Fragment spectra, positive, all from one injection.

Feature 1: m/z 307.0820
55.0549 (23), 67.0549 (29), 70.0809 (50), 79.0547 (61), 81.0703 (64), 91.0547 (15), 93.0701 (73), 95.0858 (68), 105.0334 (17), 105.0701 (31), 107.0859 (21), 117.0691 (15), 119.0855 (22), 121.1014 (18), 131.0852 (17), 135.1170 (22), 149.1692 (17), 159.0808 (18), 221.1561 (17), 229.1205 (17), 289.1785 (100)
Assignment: Tentative composition C16H11N4O3+. The call may need more than this one scan. It comes off at 5.1 min.

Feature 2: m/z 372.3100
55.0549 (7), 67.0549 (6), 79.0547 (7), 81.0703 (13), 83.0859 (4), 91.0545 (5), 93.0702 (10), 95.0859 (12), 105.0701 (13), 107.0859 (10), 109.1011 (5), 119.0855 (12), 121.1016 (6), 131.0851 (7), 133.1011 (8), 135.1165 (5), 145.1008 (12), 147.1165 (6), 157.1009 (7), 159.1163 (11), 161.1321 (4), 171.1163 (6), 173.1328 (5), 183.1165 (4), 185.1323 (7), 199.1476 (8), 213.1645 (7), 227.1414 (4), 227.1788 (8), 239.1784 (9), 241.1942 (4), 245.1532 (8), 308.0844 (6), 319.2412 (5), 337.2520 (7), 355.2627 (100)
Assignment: The ion is C21H42NO4+. This scan alone may not settle the call. Much of the strong signal is not assigned to this ion. It comes off at 5.1 min.

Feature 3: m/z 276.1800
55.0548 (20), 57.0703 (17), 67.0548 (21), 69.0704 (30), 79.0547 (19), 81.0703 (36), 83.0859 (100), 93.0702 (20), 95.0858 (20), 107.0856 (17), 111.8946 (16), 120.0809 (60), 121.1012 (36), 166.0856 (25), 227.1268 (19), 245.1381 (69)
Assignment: The ion is C13H26NO5+. This scan alone may not settle the call. It comes off at 5.1 min.
Peak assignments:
  55.0548 = C4H7+
  57.0703 = C4H9+
  67.0548 = C5H7+
  69.0704 = C5H9+
  79.0547 = C6H7+
  81.0703 = C6H9+
  83.0859 = C6H11+
  93.0702 = C7H9+
  95.0858 = C7H11+
  107.0856 = C8H11+
  121.1012 = C9H13+
  227.1268 = C12H19O4+ (CH7NO lost)
  245.1381 = C12H21O5+ (CH5N lost)

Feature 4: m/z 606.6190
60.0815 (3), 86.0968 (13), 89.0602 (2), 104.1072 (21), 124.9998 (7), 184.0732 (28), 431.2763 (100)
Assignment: Low-mass fragments fit 104.1072 C5H14NO+, 86.0968 C5H12N+. No formula scored well. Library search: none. It comes off at 5.1 min.

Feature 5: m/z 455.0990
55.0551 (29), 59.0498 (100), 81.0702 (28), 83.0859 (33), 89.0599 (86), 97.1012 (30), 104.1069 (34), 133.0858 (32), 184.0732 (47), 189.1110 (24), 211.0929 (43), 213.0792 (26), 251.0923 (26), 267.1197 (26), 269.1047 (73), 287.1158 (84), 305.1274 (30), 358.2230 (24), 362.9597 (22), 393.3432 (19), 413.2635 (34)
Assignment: Low-mass fragments fit 104.1069 C5H14NO+, 97.1012 C7H13+, 89.0599 C4H9O2+, 83.0859 C6H11+, 81.0702 C6H9+, 59.0498 C3H7O+, 55.0551 C4H7+. No formula scored well. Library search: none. It comes off at 5.1 min.

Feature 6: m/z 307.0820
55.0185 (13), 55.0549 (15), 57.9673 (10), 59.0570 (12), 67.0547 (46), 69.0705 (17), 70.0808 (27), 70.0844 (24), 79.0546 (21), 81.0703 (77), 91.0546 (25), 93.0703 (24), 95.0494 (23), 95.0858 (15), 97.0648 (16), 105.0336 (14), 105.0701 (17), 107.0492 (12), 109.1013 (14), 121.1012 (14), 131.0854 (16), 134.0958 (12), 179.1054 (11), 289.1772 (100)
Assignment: Tentative composition C16H11N4O3+. The call may need more than this one scan. It comes off at 5.1 min.

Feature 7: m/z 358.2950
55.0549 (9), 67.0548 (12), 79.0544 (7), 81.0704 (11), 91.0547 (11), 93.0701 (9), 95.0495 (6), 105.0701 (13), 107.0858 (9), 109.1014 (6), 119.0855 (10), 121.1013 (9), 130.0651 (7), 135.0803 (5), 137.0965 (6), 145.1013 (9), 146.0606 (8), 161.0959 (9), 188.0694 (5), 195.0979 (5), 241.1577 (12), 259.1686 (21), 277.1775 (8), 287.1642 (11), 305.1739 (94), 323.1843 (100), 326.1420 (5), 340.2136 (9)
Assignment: Tentative composition C20H40NO4+. This scan alone may not settle the call. Much of the strong signal is not assigned to this ion. It comes off at 5.1 min.

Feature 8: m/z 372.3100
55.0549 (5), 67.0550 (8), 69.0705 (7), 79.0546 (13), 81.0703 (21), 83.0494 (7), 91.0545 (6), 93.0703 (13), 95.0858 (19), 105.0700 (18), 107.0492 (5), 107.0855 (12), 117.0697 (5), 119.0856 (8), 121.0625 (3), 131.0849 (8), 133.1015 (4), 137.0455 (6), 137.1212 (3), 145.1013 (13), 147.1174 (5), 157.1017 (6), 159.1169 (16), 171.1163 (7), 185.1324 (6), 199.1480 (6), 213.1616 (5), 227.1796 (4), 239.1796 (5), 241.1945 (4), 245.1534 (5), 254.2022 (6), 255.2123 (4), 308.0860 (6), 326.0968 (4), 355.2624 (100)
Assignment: The ion is C21H42NO4+. This scan alone may not settle the call. It comes off at 5.1 min.
Chance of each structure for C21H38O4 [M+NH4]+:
  11% Rioprostil, CCCCC(C)(O)CC=CC1C(O)CC(=O)C1CCCCCCCO
  89% none of these
Peak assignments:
  55.0549 = C4H7+
  67.0550 = C5H7+
  69.0705 = C5H9+
  79.0546 = C6H7+
  81.0703 = C6H9+
  83.0494 = C5H7O+
  91.0545 = C7H7+
  93.0703 = C7H9+
  95.0858 = C7H11+
  105.0700 = C8H9+
  107.0492 = C7H7O+
  107.0855 = C8H11+
  117.0697 = C9H9+
  119.0856 = C9H11+
  131.0849 = C10H11+
  145.1013 = C11H13+
  147.1174 = C11H15+
  157.1017 = C12H13+
  159.1169 = C12H15+
  171.1163 = C13H15+
  185.1324 = C14H17+
  199.1480 = C15H19+
  241.1945 = C18H25+

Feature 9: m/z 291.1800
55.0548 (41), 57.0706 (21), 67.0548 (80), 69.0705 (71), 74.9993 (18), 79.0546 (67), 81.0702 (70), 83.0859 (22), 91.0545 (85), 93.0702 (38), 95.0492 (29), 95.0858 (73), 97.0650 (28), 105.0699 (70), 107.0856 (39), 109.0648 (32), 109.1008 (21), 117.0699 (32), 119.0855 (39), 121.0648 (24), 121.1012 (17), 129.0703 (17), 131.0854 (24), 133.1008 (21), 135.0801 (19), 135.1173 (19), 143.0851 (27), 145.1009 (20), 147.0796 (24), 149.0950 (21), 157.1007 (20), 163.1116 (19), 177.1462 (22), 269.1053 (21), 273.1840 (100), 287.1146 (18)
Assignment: Ion C14H27O6+, likely [M+H]+ of C14H26O6; structure open. This scan alone may not settle the call. It comes off at 5.1 min.
Chance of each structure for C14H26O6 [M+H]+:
  42% 6-[2-(2-butoxyethoxy)ethoxy]-6-oxohexanoic acid, CCCCOCCOCCOC(=O)CCCCC(=O)O
  58% none of these
Peak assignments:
  55.0548 = C4H7+
  57.0706 = C4H9+
  67.0548 = C5H7+
  69.0705 = C5H9+
  79.0546 = C6H7+
  81.0702 = C6H9+
  83.0859 = C6H11+
  91.0545 = C7H7+
  93.0702 = C7H9+
  95.0492 = C6H7O+
  95.0858 = C7H11+
  97.0650 = C6H9O+
  105.0699 = C8H9+
  107.0856 = C8H11+
  109.0648 = C7H9O+
  109.1008 = C8H13+
  117.0699 = C9H9+
  119.0855 = C9H11+
  121.0648 = C8H9O+
  121.1012 = C9H13+
  129.0703 = C10H9+
  131.0854 = C10H11+
  133.1008 = C10H13+
  135.0801 = C9H11O+
  135.1173 = C10H15+
  143.0851 = C11H11+
  145.1009 = C11H13+
  147.0796 = C10H11O+
  157.1007 = C12H13+
  163.1116 = C11H15O+

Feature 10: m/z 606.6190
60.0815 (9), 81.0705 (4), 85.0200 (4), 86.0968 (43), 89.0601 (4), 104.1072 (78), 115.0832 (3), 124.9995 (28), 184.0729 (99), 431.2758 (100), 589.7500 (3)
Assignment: Low-mass fragments fit 104.1072 C5H14NO+, 86.0968 C5H12N+, 60.0815 C3H10N+. No formula scored well. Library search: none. It comes off at 5.1 min.

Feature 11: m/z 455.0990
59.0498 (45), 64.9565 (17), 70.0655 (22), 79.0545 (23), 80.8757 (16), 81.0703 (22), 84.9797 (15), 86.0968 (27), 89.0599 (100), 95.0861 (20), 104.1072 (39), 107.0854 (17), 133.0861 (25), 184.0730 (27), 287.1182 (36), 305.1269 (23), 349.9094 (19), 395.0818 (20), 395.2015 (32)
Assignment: Losses from the precursor: C2H4O2 to 395.0818. Low-mass fragments fit 104.1072 C5H14NO+, 95.0861 C7H11+, 89.0599 C4H9O2+, 86.0968 C5H12N+, 81.0703 C6H9+, 79.0545 C6H7+, 70.0655 C4H8N+, 59.0498 C3H7O+. No formula scored well. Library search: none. It comes off at 5.1 min.

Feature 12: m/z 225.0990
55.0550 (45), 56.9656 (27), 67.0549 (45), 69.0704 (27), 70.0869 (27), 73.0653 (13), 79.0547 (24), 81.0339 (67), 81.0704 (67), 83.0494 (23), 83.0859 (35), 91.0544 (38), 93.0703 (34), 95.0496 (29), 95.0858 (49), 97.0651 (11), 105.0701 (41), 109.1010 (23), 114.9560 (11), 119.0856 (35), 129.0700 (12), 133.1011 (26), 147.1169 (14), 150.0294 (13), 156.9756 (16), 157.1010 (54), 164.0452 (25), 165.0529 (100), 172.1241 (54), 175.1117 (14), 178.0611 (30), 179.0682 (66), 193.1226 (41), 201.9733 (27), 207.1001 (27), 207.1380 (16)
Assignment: Low-mass fragments fit 129.0700 C10H9+, 119.0856 C9H11+, 105.0701 C8H9+, 95.0858 C7H11+, 93.0703 C7H9+, 91.0544 C7H7+, 83.0859 C6H11+, 81.0704 C6H9+, 79.0547 C6H7+, 69.0704 C5H9+, 67.0549 C5H7+, 55.0550 C4H7+. Tentative formulas, best first: C9H13N4O3+ (72% of fragment height). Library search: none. It comes off at 5.1 min.

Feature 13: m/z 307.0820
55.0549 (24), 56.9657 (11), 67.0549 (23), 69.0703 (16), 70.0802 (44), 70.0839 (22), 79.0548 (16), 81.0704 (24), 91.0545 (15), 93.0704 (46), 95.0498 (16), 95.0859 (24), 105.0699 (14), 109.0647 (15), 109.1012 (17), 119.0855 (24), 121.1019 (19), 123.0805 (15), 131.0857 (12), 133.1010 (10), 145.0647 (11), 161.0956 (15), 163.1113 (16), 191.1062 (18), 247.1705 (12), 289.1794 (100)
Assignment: Tentative composition C15H15O7+. The call may need more than this one scan. It comes off at 5.1 min.
Peak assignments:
  55.0549 = C4H7+
  67.0549 = C5H7+
  69.0703 = C5H9+
  79.0548 = C6H7+
  81.0704 = C6H9+
  91.0545 = C7H7+
  93.0704 = C7H9+
  95.0498 = C6H7O+
  95.0859 = C7H11+
  105.0699 = C8H9+
  109.0647 = C7H9O+
  119.0855 = C9H11+
  123.0805 = C8H11O+
  131.0857 = C10H11+
  145.0647 = C10H9O+
  161.0956 = C11H13O+
  191.1062 = C12H15O2+

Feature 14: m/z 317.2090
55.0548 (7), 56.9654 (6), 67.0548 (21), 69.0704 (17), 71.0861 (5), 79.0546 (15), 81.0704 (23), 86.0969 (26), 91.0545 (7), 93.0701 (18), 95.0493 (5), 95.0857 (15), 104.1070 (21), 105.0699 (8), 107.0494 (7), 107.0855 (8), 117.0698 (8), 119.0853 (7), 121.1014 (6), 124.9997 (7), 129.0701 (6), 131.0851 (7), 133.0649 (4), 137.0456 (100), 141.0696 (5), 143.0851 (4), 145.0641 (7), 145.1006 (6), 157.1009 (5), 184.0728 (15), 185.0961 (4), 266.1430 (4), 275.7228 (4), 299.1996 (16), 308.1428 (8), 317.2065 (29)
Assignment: Losses from the precursor: H2O to 299.1996. Low-mass fragments fit 129.0701 C10H9+, 121.1014 C9H13+, 104.1070 C5H14NO+, 95.0857 C7H11+, 93.0701 C7H9+, 91.0545 C7H7+, 86.0969 C5H12N+, 81.0704 C6H9+, 79.0546 C6H7+, 71.0861 C5H11+, 69.0704 C5H9+, 67.0548 C5H7+, 55.0548 C4H7+. No formula scored well. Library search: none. It comes off at 5.1 min.

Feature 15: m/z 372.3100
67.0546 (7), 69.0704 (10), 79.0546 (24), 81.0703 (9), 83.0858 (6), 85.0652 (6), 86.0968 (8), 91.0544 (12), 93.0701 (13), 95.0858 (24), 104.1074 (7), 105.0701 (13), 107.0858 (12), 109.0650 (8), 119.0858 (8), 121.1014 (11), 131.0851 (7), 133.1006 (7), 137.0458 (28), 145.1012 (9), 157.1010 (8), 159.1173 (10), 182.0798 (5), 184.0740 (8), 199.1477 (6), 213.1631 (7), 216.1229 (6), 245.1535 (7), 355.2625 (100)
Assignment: The ion is C21H42NO4+. This scan alone may not settle the call. It comes off at 5.1 min.
Chance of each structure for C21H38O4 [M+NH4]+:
  11% Rioprostil, CCCCC(C)(O)CC=CC1C(O)CC(=O)C1CCCCCCCO
  89% none of these
Peak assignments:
  67.0546 = C5H7+
  69.0704 = C5H9+
  79.0546 = C6H7+
  81.0703 = C6H9+
  83.0858 = C6H11+
  85.0652 = C5H9O+
  91.0544 = C7H7+
  93.0701 = C7H9+
  95.0858 = C7H11+
  105.0701 = C8H9+
  107.0858 = C8H11+
  109.0650 = C7H9O+
  119.0858 = C9H11+
  121.1014 = C9H13+
  131.0851 = C10H11+
  133.1006 = C10H13+
  145.1012 = C11H13+
  157.1010 = C12H13+
  159.1173 = C12H15+
  199.1477 = C15H19+
  216.1229 = C10H18NO4+

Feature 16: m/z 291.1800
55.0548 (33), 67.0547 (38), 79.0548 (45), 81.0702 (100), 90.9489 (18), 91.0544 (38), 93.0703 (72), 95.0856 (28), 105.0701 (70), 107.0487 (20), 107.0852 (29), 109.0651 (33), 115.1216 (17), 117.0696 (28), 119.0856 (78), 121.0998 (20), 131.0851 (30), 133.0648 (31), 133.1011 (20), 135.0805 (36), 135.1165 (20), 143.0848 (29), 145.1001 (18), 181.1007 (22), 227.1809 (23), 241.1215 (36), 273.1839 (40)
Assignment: Tentative composition C14H27O6+. It comes off at 5.1 min.
Peak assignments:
  55.0548 = C4H7+
  67.0547 = C5H7+
  79.0548 = C6H7+
  81.0702 = C6H9+
  91.0544 = C7H7+
  93.0703 = C7H9+
  95.0856 = C7H11+
  105.0701 = C8H9+
  107.0487 = C7H7O+
  107.0852 = C8H11+
  109.0651 = C7H9O+
  117.0696 = C9H9+
  119.0856 = C9H11+
  131.0851 = C10H11+
  133.0648 = C9H9O+
  133.1011 = C10H13+
  135.0805 = C9H11O+
  135.1165 = C10H15+
  143.0848 = C11H11+
  145.1001 = C11H13+

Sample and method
Source: Papio
Acquired on: Q Exactive
Preparation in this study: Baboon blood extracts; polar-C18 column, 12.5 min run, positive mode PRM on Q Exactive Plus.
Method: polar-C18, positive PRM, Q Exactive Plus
Material: blood
Project: Massive UTEP BB Pos PRM 04192019
